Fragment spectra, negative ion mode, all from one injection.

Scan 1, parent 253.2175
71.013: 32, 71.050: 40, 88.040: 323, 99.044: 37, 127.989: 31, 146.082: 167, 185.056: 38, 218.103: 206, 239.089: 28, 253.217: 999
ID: Ion formula C16H29O2-; adduct and structure open. Eluted at 3.3 min. CE 35.

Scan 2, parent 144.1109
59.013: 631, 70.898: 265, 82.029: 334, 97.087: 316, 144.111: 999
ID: Ion formula C8H15O2-; adduct and structure open. What was isolated is the M+1 isotope of that ion. Eluted at 3.2 min. CE 35.

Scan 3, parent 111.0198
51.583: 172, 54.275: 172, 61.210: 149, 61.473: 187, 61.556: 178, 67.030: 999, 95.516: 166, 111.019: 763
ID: Ion formula C4H3N2O2-; adduct and structure open. This scan alone may not settle the call. The spectrum may be mixed. Eluted at 3.2 min. CE 35.

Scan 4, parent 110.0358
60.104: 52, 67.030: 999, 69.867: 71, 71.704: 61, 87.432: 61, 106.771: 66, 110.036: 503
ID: Ion C4H4N3O-, likely [M-H]- of C4H5N3O; structure open. This scan alone may not settle the call. (p = 0.91). Eluted at 3.2 min. CE 35.
Assigned peaks: m/z 110.036 C4H4N3O- (precursor); m/z 67.030 C3H3N2- (loss of HNCO)

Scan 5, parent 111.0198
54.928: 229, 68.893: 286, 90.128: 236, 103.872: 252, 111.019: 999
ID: Ion formula C4H3N2O2-; adduct and structure open. This scan alone may not settle the call. Much of the strong signal is not assigned to this ion. Eluted at 3.3 min. CE 35.

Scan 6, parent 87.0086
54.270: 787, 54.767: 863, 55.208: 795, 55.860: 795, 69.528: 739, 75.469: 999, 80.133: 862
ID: Ion formula probably C3H3O3-. Another ion of the same compound would help confirm this. Much of the strong signal is not assigned to this ion. Eluted at 3.2 min. CE 35.

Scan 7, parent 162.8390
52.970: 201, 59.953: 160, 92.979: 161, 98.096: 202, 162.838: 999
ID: Reads as inorganic or metal-containing ion. (p = 0.65). Eluted at 3.4 min. CE 35.

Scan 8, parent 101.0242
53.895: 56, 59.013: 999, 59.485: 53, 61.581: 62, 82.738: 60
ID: Ion C4H5O3-, likely [M-H]- of C4H6O3; structure open. This scan alone may not settle the call. (p = 0.78). Eluted at 3.4 min. CE 35.
Assigned peaks: m/z 59.013 C2H3O2- (loss of C2H2O)
Chance of each structure for C4H6O3 [M-H]-: Acetic anhydride, CC(=O)OC(C)=O (0.22); not listed (0.78)

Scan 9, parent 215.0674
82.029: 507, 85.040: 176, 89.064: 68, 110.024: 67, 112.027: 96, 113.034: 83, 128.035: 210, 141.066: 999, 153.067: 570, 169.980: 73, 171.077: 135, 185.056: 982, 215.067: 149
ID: Tentatively O=C1CCC(C(=O)NC(CO)C(=O)O)N1 or a related isomer (C8H12N2O5, [M-H]-). (p = 0.58). Eluted at 3.3 min. CE 35.
Assigned peaks: m/z 215.067 C8H11N2O5- (precursor); m/z 185.056 C7H9N2O4- (loss of CH2O); m/z 171.077 C7H11N2O3- (loss of CO2); m/z 153.067 C7H9N2O2- (loss of CH2O3); m/z 141.066 C6H9N2O2- (loss of C2H2O3); m/z 128.035 C5H6NO3- (loss of C3H5NO2); m/z 113.034 C4H5N2O2- (loss of C4H6O3); m/z 110.024 C5H4NO2- (loss of C3H7NO3); m/z 85.040 C3H5N2O- (loss of C5H6O4); m/z 82.029 C4H4NO- (loss of C4H7NO4)
Chance of each structure for C8H12N2O5 [M-H]-: O=C1CCC(C(=O)NC(CO)C(=O)O)N1 (0.58); not listed (0.42)

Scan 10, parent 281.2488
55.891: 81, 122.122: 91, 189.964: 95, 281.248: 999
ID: Ion formula probably C18H33O2-. The spectrum may be mixed. Eluted at 3.2 min. CE 35.

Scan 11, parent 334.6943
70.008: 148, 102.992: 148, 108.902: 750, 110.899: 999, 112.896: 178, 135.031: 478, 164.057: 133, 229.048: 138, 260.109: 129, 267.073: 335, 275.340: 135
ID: Reads as inorganic or metal-containing ion. (p = 0.80). Eluted at 3.2 min. CE 35.

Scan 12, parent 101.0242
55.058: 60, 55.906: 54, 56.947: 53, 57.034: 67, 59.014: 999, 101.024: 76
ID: Ion C4H5O3-, likely [M-H]- of C4H6O3; structure open. (p = 0.86). Eluted at 3.2 min. CE 35.
Assigned peaks: m/z 101.024 C4H5O3- (precursor); m/z 59.014 C2H3O2- (loss of C2H2O); m/z 57.034 C3H5O- (loss of CO2)
Chance of each structure for C4H6O3 [M-H]-: Acetic anhydride, CC(=O)OC(C)=O (0.25); not listed (0.75)

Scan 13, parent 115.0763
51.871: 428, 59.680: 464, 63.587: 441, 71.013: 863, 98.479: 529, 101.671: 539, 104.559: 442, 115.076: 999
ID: Ion formula C6H11O2-; adduct and structure open. This scan alone may not settle the call. Much of the strong signal is not assigned to this ion. Eluted at 3.4 min. CE 35.

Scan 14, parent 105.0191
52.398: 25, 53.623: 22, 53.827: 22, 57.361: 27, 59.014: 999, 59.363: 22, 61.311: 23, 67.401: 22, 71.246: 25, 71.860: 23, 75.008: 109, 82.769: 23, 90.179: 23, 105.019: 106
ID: Ion formula C3H5O4-; adduct and structure open. (p = 1.00). Eluted at 3.2 min. CE 35.
Assigned peaks: m/z 105.019 C3H5O4- (precursor); m/z 75.008 C2H3O3- (loss of CH2O); m/z 59.014 C2H3O2- (loss of CH2O2)

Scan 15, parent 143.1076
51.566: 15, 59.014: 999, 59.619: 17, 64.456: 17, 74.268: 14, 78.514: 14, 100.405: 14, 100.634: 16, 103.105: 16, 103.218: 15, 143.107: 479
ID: Ion C8H15O2-, likely [M-H]- of C8H16O2; structure open. This scan alone may not settle the call. (p = 0.71). Eluted at 3.3 min. CE 35.
Assigned peaks: m/z 143.107 C8H15O2- (precursor); m/z 59.014 C2H3O2- (loss of C6H12)
Chance of each structure for C8H16O2 [M-H]-: Hexyl acetate, CCCCCCOC(C)=O (0.22); not listed (0.78)

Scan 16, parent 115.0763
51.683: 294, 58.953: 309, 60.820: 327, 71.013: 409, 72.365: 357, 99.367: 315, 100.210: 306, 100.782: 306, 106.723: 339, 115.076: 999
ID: Ion formula C6H11O2-; adduct and structure open. This scan alone may not settle the call. Much of the strong signal is not assigned to this ion. Eluted at 3.4 min. CE 35.

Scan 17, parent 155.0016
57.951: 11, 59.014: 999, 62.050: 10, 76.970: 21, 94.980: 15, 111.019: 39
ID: Ion formula probably C3H7O5S-. This spectrum alone may not be enough to confirm it. (p = 0.84). Eluted at 3.2 min. CE 35.
Assigned peaks: m/z 59.014 C2H3O2- (loss of CH4O3S)
Chance of each structure for C3H8O5S [M-H]-: LLQ, O=S(=O)(O)CC(O)CO (0.45); 2,2-dihydroxypropane-1-sulfonic acid, CC(O)(O)CS(=O)(=O)O (0.03); not listed (0.52)

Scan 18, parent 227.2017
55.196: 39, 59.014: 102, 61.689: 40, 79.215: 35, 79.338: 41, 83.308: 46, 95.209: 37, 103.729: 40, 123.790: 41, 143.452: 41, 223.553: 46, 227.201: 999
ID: Ion formula C14H27O2-; adduct and structure open. This scan alone may not settle the call. Eluted at 3.4 min. CE 35.

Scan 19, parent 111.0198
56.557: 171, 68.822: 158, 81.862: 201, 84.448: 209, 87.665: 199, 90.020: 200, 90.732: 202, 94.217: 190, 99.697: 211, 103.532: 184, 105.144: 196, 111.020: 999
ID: Ion formula C4H3N2O2-; adduct and structure open. This scan alone may not settle the call. Much of the strong signal is not assigned to this ion. Eluted at 3.4 min. CE 35.

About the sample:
Organism: Vibrio cholerae
MS platform: Thermo Fusion Orbitrap
Material: bacterial cells
Strain: N16961 background
Method: hilic neg
Data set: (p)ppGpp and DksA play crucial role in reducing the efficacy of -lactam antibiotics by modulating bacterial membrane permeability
